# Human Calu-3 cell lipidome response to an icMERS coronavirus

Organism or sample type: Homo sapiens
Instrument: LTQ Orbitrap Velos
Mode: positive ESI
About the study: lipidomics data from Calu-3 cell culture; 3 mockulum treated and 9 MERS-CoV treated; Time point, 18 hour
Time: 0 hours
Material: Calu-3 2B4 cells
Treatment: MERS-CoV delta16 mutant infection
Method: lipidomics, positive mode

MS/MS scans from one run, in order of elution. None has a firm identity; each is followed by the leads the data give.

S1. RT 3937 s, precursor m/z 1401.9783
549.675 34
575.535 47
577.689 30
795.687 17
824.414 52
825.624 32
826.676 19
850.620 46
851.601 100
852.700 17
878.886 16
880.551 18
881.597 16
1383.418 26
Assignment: Best ion formula, uncertain: C77H143O17P2+. This ion alone may not settle the call. Some main peaks are unassigned, so the spectrum may be mixed.

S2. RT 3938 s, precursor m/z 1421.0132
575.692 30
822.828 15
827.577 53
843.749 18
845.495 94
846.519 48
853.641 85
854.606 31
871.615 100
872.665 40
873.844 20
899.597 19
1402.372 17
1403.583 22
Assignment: Best ion formula, uncertain: C77H146NO17P2+. What was isolated is the M+2 isotope of that ion.

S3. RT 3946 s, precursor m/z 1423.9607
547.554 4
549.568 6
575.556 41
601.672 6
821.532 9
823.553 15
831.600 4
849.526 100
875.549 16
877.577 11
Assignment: Best ion formula, uncertain: C77H142NaO17P2+. A better scan would help confirm this. Some main peaks are unassigned, so the spectrum may be mixed.

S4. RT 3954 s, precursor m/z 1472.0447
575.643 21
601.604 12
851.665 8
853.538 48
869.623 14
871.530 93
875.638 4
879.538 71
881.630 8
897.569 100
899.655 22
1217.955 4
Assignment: Best ion formula, uncertain: C81H150NO17P2+. What was isolated is the M+1 isotope of that ion.

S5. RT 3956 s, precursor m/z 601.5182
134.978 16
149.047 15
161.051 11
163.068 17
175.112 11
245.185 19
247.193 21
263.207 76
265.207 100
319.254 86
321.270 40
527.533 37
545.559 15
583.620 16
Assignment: Best ion formula, uncertain: C39H69O4+. A better scan would help confirm this. Some main peaks are unassigned, so the spectrum may be mixed.

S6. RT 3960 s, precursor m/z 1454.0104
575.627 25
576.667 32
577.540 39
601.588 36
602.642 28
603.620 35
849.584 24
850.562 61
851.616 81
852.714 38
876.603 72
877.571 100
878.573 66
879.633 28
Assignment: Best ion formula, uncertain: C81H147O17P2+. This ion alone may not settle the call. Some main peaks are unassigned, so the spectrum may be mixed.

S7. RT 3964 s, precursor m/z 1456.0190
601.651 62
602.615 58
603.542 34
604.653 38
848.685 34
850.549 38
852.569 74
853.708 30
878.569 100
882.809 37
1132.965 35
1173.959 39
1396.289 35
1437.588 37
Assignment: Best ion formula, uncertain: C81H149O17P2+. This ion alone may not settle the call. Some main peaks are unassigned, so the spectrum may be mixed.

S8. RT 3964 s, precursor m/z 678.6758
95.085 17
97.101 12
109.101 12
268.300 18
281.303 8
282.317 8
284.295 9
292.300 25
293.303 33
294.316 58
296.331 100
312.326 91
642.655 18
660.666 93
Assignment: Tentatively the lipid Cer 44:1;O2 (C44H87NO3, [M+H]+). Confidence 0.65.
Peak assignments: 660.666 = C44H86NO2+ (loss of H2O) | 642.655 = C44H84NO+ (loss of 2 H2O) | 312.326 = C20H42NO+ | 296.331 = C20H42N+ | 294.316 = C20H40N+ | 292.300 = C20H38N+ | 284.295 = C18H38NO+ | 282.317 = C19H40N+ | 268.300 = C18H38N+ | 109.101 = C8H13+ | 97.101 = C7H13+ | 95.085 = C7H11+

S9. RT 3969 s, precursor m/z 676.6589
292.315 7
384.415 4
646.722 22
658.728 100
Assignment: Likely inorganic or metal-containing ion. Confidence 0.80.

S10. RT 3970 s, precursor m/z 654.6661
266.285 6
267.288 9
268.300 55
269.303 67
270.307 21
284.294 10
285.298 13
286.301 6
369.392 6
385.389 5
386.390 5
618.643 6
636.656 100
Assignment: Composition C42H86NO3+; not identified further. What was isolated is the M+2 isotope of that ion.

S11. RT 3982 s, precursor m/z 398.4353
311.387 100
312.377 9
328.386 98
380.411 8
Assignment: Composition C26H56NO+; not identified further. A better scan would help confirm this. Some main peaks are unassigned, so the spectrum may be mixed.

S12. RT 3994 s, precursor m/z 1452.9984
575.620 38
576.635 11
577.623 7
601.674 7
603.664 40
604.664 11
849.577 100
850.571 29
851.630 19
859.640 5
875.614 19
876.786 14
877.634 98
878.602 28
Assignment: Best ion formula, uncertain: C79H146NaO17P2+. What was isolated is the M+1 isotope of that ion.

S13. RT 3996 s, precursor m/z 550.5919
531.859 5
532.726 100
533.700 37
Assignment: Composition C37H76NO+; not identified further. A better scan would help confirm this.

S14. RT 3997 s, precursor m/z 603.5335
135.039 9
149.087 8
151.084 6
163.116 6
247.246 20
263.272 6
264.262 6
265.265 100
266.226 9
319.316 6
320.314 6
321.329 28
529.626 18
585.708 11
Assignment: Best ion formula, uncertain: C39H71O4+. Some main peaks are unassigned, so the spectrum may be mixed.

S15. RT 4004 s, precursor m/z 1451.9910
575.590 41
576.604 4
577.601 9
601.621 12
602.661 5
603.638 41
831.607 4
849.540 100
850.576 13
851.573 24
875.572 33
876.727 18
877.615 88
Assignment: Best ion formula, uncertain: C79H146NaO17P2+. A better scan would help confirm this. Some main peaks are unassigned, so the spectrum may be mixed.

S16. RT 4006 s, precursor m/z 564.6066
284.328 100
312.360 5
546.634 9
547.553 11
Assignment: Composition C38H78NO+; not identified further. A better scan would help confirm this.

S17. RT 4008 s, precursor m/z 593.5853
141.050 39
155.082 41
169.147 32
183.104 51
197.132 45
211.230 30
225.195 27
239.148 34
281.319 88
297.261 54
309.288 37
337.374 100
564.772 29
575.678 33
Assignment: Best ion formula, uncertain: C39H77O3+. A better scan would help confirm this. Some main peaks are unassigned, so the spectrum may be mixed.

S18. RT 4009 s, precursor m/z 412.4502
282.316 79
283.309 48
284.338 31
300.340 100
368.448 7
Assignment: Best ion formula, uncertain: C27H58NO+.

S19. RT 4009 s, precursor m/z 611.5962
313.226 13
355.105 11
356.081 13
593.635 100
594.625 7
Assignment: Composition C39H79O4+; not identified further. A better scan would help confirm this. Some main peaks are unassigned, so the spectrum may be mixed.

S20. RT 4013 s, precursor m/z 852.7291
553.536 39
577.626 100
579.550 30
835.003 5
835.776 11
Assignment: Best ion formula, uncertain: C51H98NO8+.
Peak assignments: 577.626 = C40H81O+

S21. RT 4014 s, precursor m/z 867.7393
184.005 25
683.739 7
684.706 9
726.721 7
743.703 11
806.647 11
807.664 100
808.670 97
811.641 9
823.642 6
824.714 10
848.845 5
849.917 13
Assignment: Best ion formula, uncertain: C51H99N2O8+. This ion alone may not settle the call.

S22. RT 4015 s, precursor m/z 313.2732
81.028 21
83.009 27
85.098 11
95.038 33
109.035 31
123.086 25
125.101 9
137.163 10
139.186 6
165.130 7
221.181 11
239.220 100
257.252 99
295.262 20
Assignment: Best ion formula, uncertain: C19H37O3+. Some main peaks are unassigned, so the spectrum may be mixed.

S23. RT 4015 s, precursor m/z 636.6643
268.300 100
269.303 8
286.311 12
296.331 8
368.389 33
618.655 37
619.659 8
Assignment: [M+H]+ of C42H85NO2; a weak lead is N-[(2S,3R)-3-hydroxyoctadecan-2-yl]tetracosanamide, CCCCCCCCCCCCCCCCCCCCCCCC(=O)NC(C)C(O)CCCCCCCCCCCCCCC or something close to it. Confidence 0.51.
Peak assignments: 618.655 = C42H84NO+ (loss of H2O) | 368.389 = C24H50NO+ | 296.331 = C20H42N+ | 286.311 = C18H40NO+ | 268.300 = C18H38N+
Chance of each structure for C42H85NO2 [M+H]+: 0.51 N-[(2S,3R)-3-hydroxyoctadecan-2-yl]tetracosanamide, CCCCCCCCCCCCCCCCCCCCCCCC(=O)NC(C)C(O)CCCCCCCCCCCCCCC | 0.05 N-(1-hydroxyoctadecan-2-yl)tetracosanamide, CCCCCCCCCCCCCCCCCCCCCCCC(=O)NC(CO)CCCCCCCCCCCCCCCC | 0.44 none of these

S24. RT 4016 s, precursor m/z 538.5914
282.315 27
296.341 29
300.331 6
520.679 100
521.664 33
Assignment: Best ion formula, uncertain: C36H76NO+.

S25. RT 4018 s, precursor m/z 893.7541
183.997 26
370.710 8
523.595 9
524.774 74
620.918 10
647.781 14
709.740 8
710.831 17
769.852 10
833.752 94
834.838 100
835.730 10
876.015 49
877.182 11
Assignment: Best ion formula, uncertain: C53H101N2O8+. This ion alone may not settle the call. Some main peaks are unassigned, so the spectrum may be mixed.

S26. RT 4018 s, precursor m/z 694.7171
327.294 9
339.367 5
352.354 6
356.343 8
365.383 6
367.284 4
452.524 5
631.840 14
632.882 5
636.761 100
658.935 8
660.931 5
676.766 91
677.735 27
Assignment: Likely inorganic or metal-containing ion. Confidence 0.65.

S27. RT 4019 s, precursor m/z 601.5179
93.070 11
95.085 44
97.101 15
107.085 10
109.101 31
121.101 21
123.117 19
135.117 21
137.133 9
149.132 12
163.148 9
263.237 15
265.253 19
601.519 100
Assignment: C39H69O4+; most likely C39H70O5 as [M+H-H2O]+. No structure assigned. Confidence 0.84.
Peak assignments: 601.519 = precursor | 265.253 = C18H33O+ | 263.237 = C18H31O+ | 163.148 = C12H19+ | 149.132 = C11H17+ | 137.133 = C10H17+ | 135.117 = C10H15+ | 123.117 = C9H15+ | 121.101 = C9H13+ | 109.101 = C8H13+ | 107.085 = C8H11+ | 97.101 = C7H13+ | 95.085 = C7H11+ | 93.070 = C7H9+

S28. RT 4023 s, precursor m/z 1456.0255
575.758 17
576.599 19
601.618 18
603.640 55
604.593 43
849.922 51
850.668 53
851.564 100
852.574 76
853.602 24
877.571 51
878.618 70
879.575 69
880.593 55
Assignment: Best ion formula, uncertain: C81H149O17P2+. This ion alone may not settle the call. Some main peaks are unassigned, so the spectrum may be mixed.

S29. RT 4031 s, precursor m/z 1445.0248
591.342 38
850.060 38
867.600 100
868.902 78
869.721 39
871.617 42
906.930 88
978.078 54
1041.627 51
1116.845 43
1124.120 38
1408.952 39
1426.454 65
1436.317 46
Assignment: Best ion formula, uncertain: C77H149NNaO17P2+. This ion alone may not settle the call. Some main peaks are unassigned, so the spectrum may be mixed.
